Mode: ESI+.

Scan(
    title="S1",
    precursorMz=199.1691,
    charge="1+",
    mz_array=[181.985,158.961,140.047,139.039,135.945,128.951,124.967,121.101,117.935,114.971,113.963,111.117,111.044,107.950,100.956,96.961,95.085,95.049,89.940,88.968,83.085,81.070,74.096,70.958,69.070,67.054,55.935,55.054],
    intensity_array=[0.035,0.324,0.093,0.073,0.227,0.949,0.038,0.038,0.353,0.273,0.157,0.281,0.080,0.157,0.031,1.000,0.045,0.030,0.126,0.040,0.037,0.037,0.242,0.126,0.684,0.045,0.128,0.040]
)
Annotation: Likely formula C12H22O2 ([M+H]+, ion C12H23O2+). Some main peaks are unassigned, so the spectrum may be mixed. Observed at 5.3 min.

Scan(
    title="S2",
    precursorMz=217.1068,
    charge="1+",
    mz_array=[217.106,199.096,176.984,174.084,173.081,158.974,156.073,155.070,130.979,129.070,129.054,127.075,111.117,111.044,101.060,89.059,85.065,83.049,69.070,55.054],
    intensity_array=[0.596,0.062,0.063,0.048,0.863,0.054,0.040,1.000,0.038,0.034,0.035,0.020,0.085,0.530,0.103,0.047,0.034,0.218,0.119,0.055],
    assignment=["C10H17O5+ (precursor)","C10H15O4+","","","C8H13O4+","","","C8H11O3+","","","","","C8H15+","C6H7O2+","C5H9O2+","C4H9O2+","","C5H7O+","C5H9+","C4H7+"]
)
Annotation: Tentatively Lactone G (AA-DEG), O=C1CCCCC(=O)OCCOCCO1 (C10H16O5, [M+H]+). Confidence 0.61. Observed at 5.4 min.
Possible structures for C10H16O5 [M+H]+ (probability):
- Lactone G (AA-DEG), O=C1CCCCC(=O)OCCOCCO1 61%
- none of these 39%

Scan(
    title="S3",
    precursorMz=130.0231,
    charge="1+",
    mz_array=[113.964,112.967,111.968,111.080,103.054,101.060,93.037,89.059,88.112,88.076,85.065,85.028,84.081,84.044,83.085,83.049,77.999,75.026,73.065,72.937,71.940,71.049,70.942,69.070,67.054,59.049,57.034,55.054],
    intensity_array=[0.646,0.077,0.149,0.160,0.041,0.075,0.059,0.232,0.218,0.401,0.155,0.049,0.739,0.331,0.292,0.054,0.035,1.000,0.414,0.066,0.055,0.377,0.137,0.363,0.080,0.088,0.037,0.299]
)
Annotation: Fragments with one fitting formula: 59.049 C3H7O+. Observed at 5.4 min.

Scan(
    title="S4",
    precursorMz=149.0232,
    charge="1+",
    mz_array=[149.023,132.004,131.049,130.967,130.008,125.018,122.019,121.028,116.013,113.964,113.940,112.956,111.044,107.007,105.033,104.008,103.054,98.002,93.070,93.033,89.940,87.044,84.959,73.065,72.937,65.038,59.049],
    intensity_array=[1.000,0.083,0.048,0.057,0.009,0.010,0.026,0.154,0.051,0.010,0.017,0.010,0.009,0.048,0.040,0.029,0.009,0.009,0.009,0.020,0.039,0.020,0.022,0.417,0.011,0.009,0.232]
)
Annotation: Best ion formula, uncertain: C8H5O3+. This scan alone may not settle the call. Observed at 5.4 min.

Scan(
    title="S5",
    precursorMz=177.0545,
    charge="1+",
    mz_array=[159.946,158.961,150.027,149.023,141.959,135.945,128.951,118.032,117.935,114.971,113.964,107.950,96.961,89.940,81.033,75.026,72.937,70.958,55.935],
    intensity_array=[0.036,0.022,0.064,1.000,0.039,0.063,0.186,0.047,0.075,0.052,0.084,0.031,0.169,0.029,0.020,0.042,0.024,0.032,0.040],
    assignment=["","","","C8H5O3+","","","","","","","","","","","","","","",""]
)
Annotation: Likely Monoethyl phthalate, CCOC(=O)c1ccccc1C(=O)O or a close isomer (C10H10O4, [M+H-H2O]+). Confidence 0.78. Observed at 5.3 min.
Possible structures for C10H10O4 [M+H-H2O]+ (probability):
- Monoethyl phthalate, CCOC(=O)c1ccccc1C(=O)O 26%
- none of these 74%

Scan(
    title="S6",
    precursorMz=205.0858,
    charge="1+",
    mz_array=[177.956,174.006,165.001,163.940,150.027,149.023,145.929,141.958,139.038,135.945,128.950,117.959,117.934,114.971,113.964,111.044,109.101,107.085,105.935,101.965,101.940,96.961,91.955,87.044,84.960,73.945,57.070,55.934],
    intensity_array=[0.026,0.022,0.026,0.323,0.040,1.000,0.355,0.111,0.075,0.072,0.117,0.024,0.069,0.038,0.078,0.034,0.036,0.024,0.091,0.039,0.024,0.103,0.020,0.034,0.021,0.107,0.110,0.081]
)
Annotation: Tentatively Monobutyl phthalate, CCCCOC(=O)c1ccccc1C(=O)O (C12H14O4, [M+H-H2O]+). Some main peaks are unassigned, so the spectrum may be mixed. Observed at 5.5 min.

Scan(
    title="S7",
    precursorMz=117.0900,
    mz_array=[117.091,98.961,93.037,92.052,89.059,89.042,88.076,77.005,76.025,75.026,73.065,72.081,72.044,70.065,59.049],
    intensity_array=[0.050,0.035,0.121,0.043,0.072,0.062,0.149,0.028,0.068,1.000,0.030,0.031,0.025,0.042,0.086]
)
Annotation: Best ion formula, uncertain: C6H13O2+. This scan alone may not settle the call. Some main peaks are unassigned, so the spectrum may be mixed. Observed at 5.5 min.

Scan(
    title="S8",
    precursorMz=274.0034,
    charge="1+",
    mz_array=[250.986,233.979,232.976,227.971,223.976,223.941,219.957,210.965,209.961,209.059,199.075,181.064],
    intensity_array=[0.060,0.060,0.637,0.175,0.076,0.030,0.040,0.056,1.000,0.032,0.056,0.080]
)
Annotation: Reads as inorganic or metal-containing ion. Confidence 0.80. Observed at 5.4 min.

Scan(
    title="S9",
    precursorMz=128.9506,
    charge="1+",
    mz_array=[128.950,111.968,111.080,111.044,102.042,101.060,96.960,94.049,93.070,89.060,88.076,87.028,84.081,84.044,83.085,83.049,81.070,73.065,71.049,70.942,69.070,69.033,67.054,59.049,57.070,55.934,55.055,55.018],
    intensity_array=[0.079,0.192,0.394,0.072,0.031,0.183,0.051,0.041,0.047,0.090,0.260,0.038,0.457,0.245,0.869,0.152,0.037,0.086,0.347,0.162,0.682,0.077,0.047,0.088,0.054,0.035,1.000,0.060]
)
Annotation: Unknown. Observed at 5.3 min.

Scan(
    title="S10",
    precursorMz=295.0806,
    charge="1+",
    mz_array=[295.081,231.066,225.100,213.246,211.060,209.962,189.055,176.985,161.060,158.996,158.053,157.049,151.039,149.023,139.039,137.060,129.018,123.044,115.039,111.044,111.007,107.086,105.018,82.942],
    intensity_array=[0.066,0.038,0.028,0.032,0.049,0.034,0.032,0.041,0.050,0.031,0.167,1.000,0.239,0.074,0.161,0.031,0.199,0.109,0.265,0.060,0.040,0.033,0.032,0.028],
    assignment=["C14H15O7+ (precursor)","","","","C10H11O5+","","","","C10H9O2+","","","C7H9O4+","C8H7O3+","C8H5O3+","C7H7O3+","","C5H5O4+","C7H7O2+","C5H7O3+","C6H7O2+","","","",""]
)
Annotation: Best ion formula, uncertain: C14H15O7+. Confidence 0.89. Observed at 5.4 min.

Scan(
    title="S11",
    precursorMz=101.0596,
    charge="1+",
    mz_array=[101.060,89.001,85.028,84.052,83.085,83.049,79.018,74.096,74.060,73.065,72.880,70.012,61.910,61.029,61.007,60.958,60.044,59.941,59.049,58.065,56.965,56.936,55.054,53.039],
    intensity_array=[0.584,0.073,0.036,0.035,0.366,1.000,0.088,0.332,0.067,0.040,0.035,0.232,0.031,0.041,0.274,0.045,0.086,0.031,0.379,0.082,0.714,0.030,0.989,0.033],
    assignment=["C5H9O2+ (precursor)","","","","","C5H7O+","","","","","","","","C2H5O2+","","","","","C3H7O+","","","","C4H7+",""]
)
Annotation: Likely formula C5H8O2 ([M+H]+, ion C5H9O2+). This scan alone may not settle the call. Confidence 0.90. Observed at 5.4 min.
Possible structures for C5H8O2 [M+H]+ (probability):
- Acetylacetone, CC(=O)CC(C)=O 16%
- 3,3-Dimethylacrylic acid, CC(C)=CC(=O)O 6%
- Glutaraldehyde, O=CCCCC=O 5%
- Gamma-Valerolactone, CC1CCC(=O)O1 4%
- 4-Oxopentanal, CC(=O)CCC=O 4%
- none of these 65%

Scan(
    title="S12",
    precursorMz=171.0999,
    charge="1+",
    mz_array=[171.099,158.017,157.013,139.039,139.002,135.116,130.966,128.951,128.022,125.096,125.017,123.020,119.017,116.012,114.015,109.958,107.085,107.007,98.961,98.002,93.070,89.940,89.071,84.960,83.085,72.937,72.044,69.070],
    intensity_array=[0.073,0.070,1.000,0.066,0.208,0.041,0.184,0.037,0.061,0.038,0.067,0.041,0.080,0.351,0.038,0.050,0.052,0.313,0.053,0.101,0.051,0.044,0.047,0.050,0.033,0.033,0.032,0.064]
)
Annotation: Best ion formula, uncertain: C9H15O3+. This scan alone may not settle the call. Some main peaks are unassigned, so the spectrum may be mixed. Observed at 5.4 min.

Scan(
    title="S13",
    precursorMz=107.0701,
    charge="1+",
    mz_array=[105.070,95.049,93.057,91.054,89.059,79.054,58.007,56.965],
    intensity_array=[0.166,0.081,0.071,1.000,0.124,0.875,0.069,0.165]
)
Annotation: The ion is C4H11O3+. Some main peaks are unassigned, so the spectrum may be mixed. Observed at 5.3 min.

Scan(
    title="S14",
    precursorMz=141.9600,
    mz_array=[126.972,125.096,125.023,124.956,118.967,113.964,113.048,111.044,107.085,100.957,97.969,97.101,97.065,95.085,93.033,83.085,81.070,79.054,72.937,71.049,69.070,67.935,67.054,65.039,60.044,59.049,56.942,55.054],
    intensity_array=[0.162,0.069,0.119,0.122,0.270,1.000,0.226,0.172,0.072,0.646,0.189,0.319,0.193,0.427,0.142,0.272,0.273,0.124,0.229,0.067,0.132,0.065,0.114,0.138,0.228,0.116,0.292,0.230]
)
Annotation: Probably not a sample metabolite as such: iron adduct ion, FeC3H4NO2+. Confidence 0.97. Observed at 5.5 min.

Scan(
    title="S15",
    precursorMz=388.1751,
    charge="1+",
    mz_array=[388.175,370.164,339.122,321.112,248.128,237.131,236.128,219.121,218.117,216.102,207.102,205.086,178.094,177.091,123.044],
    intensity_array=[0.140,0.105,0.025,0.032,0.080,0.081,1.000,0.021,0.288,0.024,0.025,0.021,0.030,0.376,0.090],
    assignment=["C21H26NO6+ (precursor)","C21H24NO5+","","","C14H18NO3+","","C13H18NO3+","","C13H16NO2+","","","","","C11H13O2+","C7H7O2+"]
)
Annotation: Likely formula C21H25NO6 ([M+H]+, ion C21H26NO6+). Confidence 0.89. Observed at 5.4 min.

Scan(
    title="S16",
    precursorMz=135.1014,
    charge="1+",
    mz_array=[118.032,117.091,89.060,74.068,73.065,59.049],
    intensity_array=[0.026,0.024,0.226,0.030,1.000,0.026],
    assignment=["","","C4H9O2+","","C4H9O+ (*CCOCC)",""]
)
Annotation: Likely 2-(2-Ethoxyethoxy)ethanol, CCOCCOCCO (C6H14O3, [M+H]+). Class: Organooxygen compounds. Confidence 0.80. Observed at 5.4 min.
Possible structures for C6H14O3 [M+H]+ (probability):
- 2-(2-Ethoxyethoxy)ethanol, CCOCCOCCO 80%
- none of these 20%

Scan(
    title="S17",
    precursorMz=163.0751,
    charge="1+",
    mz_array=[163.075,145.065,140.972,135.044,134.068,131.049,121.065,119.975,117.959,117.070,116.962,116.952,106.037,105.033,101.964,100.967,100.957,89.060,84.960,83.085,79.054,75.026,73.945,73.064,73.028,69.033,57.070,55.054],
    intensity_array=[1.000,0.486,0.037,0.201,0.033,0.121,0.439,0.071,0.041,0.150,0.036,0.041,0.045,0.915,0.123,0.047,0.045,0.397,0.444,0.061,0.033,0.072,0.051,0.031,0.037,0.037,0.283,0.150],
    assignment=["C10H11O2+ (precursor)","C10H9O+","","C8H7O2+","","C9H7O+","C8H9O+","","","C9H9+","","","","C7H5O+","","","","","","","","","","","C3H5O2+","C4H5O+","","C4H7+"]
)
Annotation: Likely formula C10H10O2 ([M+H]+, ion C10H11O2+). Confidence 0.79. Observed at 5.5 min.
Possible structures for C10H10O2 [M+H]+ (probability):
- Benzoylacetone, CC(=O)CC(=O)c1ccccc1 17%
- none of these 83%

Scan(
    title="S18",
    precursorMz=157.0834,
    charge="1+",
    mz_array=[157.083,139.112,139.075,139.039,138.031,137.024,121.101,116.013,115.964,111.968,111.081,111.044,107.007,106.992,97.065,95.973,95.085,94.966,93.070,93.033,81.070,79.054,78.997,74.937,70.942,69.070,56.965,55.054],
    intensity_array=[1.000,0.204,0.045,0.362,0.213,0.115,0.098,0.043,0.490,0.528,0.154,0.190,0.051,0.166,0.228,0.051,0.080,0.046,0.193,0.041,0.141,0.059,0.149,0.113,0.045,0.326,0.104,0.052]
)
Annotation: Best ion formula, uncertain: C6H14NaO3+. This spectrum alone may not be enough to confirm it. Some main peaks are unassigned, so the spectrum may be mixed. Observed at 5.5 min.

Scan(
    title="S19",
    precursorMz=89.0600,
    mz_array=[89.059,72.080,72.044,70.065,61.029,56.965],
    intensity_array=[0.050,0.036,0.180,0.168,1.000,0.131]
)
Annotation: Precursor loses C2H4 to 61.029. Fragments with one fitting formula: 61.029 C2H5O2+. Observed at 5.5 min.

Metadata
Organisms in the study include: Bacteria, Fungi
MS platform: Q Exactive Plus
Study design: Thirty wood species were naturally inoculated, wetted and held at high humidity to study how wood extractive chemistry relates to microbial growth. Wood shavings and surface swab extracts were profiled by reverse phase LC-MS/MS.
Extract: 50% methanol soak
Method: reverse phase LC-MS/MS, Q Exactive Plus
Material: wood shavings extract
Title: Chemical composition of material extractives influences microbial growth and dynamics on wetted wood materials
